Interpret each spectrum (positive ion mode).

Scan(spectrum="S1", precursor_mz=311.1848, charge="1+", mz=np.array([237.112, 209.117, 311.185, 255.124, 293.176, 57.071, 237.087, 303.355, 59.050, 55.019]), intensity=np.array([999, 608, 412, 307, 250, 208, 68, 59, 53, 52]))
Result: Ion C17H27O5+, likely [M+H]+ of C17H26O5; structure open. RT = 2.8 min.
Peak formulas, by exact mass: 311.185: C17H27O5+ precursor; 293.176: C17H25O4+ (H2O lost); 255.124: C13H19O5+ (C4H8 lost); 237.112: C13H17O4+ (C4H10O lost); 209.117: C12H17O3+ (C5H10O2 lost); 59.050: C3H7O+; 57.071: C4H9+; 55.019: C3H3O+

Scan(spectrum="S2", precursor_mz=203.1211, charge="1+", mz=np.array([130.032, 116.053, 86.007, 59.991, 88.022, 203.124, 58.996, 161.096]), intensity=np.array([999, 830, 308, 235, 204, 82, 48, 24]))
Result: Likely N,N-diethylmorpholine-4-carbothioamide, CCN(CC)C(=S)N1CCOCC1 (C9H18N2OS, [M+H]+). Class: Oxazinanes. RT = 2.9 min.
Structure candidates for C9H18N2OS [M+H]+, most likely first: 72% N,N-diethylmorpholine-4-carbothioamide, CCN(CC)C(=S)N1CCOCC1; 28% not listed
Peak formulas, by exact mass: 203.124: C9H19N2OS+ precursor; 130.032: C5H8NOS+ (piece *C(=S)N1CCOCC1); 116.053: C5H10NS+ (piece *C(=S)N(CC)CC); 88.022: C3H6NS+ (C6H13NO lost); 86.007: C3H4NS+ (C6H15NO lost); 59.991: CH2NS+ (C8H17NO lost); 58.996: C2H3S+ (C7H16N2O lost)

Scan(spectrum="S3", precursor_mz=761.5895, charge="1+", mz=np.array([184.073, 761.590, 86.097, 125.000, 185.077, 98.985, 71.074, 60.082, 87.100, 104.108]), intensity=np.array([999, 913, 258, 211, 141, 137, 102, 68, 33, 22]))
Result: Best ion formula, uncertain: C42H83NO8P+. Class: Glycerophospholipids. The selected precursor is its M+1 isotope peak. RT = 3.1 min

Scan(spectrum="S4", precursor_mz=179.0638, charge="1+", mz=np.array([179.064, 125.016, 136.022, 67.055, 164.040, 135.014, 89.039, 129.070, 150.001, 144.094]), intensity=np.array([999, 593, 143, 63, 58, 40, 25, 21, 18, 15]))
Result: Best ion formula, uncertain: C9H11N2S+. The call may need more than this one scan. RT = 3.1 min

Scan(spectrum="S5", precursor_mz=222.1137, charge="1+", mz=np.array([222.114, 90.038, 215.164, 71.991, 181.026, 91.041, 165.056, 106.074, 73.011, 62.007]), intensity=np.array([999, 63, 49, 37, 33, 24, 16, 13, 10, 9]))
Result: C12H16N2S, seen as [M+H]+; assigned to Xylazine, Cc1cccc(C)c1NC1=NCCCS1. Class: Benzene and substituted derivatives. The selected precursor is its M+1 isotope peak. RT = 3.8 min

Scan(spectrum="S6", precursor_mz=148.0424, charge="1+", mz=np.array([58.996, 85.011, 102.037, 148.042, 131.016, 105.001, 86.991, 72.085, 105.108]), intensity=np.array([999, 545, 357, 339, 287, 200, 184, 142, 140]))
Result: [M+H]+ of C5H9NO2S; best candidate, uncertain: 2-methyl-1,3-thiazolidine-4-carboxylic acid, CC1NC(C(=O)O)CS1. Class: Carboxylic acids and derivatives. RT = 4.6 min.
Structure candidates for C5H9NO2S [M+H]+, most likely first: 69% 2-methyl-1,3-thiazolidine-4-carboxylic acid, CC1NC(C(=O)O)CS1; 31% not listed
Peak formulas, by exact mass: 148.042: C5H10NO2S+ precursor; 131.016: C5H7O2S+ (NH3 lost); 105.001: C3H5O2S+ (C2H5N lost); 102.037: C4H8NS+ (CH2O2 lost); 86.991: C3H3OS+ (C2H7NO lost); 85.011: C4H5S+ (CH5NO2 lost); 58.996: C2H3S+ (C3H7NO2 lost)

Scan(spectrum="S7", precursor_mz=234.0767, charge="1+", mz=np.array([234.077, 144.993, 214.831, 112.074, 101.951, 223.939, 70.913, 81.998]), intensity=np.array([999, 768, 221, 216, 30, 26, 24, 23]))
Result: Best ion formula, uncertain: C7H17NNaO4S+. Class: Organic sulfonic acids and derivatives. RT = 6.3 min.
Structure candidates for C7H17NO4S [M+Na]+, most likely first: 11% C[N+](C)(CCO)CCCS(=O)(=O)[O-]; 89% not listed
Peak formulas, by exact mass: 234.077: C7H17NNaO4S+ precursor; 144.993: C3H6NaO3S+ (C4H11NO lost); 112.074: C4H11NNaO+ (C3H6O3S lost)

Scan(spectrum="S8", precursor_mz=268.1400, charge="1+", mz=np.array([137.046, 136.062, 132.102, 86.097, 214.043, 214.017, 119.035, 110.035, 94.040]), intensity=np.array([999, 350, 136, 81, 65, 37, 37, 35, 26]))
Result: Ion C11H18N5O3+, likely [M+H]+ of C11H17N5O3; structure open. Class: Carboxylic acids and derivatives. RT = 7.2 min.
Peak formulas, by exact mass: 137.046: C5H5N4O+ (C6H13NO2 lost); 136.062: C5H6N5+ (C6H12O3 lost); 132.102: C6H14NO2+ (C5H4N4O lost); 86.097: C5H12N+ (C6H6N4O3 lost)

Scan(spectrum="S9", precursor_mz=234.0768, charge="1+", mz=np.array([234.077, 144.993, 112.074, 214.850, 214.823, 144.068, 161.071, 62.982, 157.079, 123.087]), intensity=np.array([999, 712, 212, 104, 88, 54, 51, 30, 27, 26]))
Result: Best ion formula, uncertain: C7H17NNaO4S+. Class: Organic sulfonic acids and derivatives. RT = 8.1 min.
Structure candidates for C7H17NO4S [M+Na]+, most likely first: 12% C[N+](C)(CCO)CCCS(=O)(=O)[O-]; 88% not listed
Peak formulas, by exact mass: 234.077: C7H17NNaO4S+ precursor; 144.993: C3H6NaO3S+ (C4H11NO lost); 112.074: C4H11NNaO+ (C3H6O3S lost)

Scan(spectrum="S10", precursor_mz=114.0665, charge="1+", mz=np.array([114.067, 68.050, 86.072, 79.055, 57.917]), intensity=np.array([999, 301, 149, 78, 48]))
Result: Ion C4H8N3O+, likely [M+H]+ of C4H7N3O; structure open. RT = 10.7 min

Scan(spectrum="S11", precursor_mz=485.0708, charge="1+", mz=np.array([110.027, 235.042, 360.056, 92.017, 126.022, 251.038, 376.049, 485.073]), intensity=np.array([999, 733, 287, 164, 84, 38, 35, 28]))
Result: Tentative formulas, best first: C15H21N2O14S+ 0.08. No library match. RT = 11.4 min

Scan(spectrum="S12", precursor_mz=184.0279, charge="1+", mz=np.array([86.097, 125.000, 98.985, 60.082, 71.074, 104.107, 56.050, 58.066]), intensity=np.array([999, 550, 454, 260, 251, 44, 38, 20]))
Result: By mass alone: 60.082 C3H10N+. Formula: undetermined. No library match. The spectrum may be mixed. RT = 11.7 min

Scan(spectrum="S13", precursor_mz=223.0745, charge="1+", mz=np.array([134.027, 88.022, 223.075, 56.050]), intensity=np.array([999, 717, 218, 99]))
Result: Likely Cystathionine, NC(CCSCC(N)C(=O)O)C(=O)O (C7H14N2O4S, [M+H]+). Class: Carboxylic acids and derivatives. RT = 13.5 min.
Structure candidates for C7H14N2O4S [M+H]+, most likely first: 90% Cystathionine, NC(CCSCC(N)C(=O)O)C(=O)O; 10% not listed
Peak formulas, by exact mass: 223.075: C7H15N2O4S+ precursor; 134.027: C4H8NO2S+ (C3H7NO2 lost); 88.022: C3H6NS+ (C4H9NO4 lost); 56.050: C3H6N+ (C4H9NO4S lost)

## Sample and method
Organism or sample type: Mus musculus
Mass spectrometer: Thermo Q Exactive HF hybrid Orbitrap
Study design: Neonatal mice were made hyperglycemic with streptozotocin to model phase I retinopathy of prematurity, and retinas at postnatal day 10 were compared with vehicle-injected controls. The study asks how hyperglycemia changes retinal amino acid and metabolite profiles.
Preparation in this study: Retinas (six pooled per replicate) bead-homogenized, extracted with 80% methanol, dried, reconstituted in water; HILIC (SeQuant ZIC-pHILIC) LC-MS/MS on Q Exactive HF Orbitrap.
Method: HILIC; SeQuant ZIC-pHILIC (150 x 2.1mm, 5um)
Material: Retina
Treatment: streptozotocin 50 mg/kg/day i.p. P1-P9
Time: postnatal day 10
Extract: 80% methanol
Strain: C57BL/6J
Health: hyperglycemia-associated retinopathy (phase I ROP model)
Dataset: Postnatal hyperglycemia alters amino acid profile in retinas
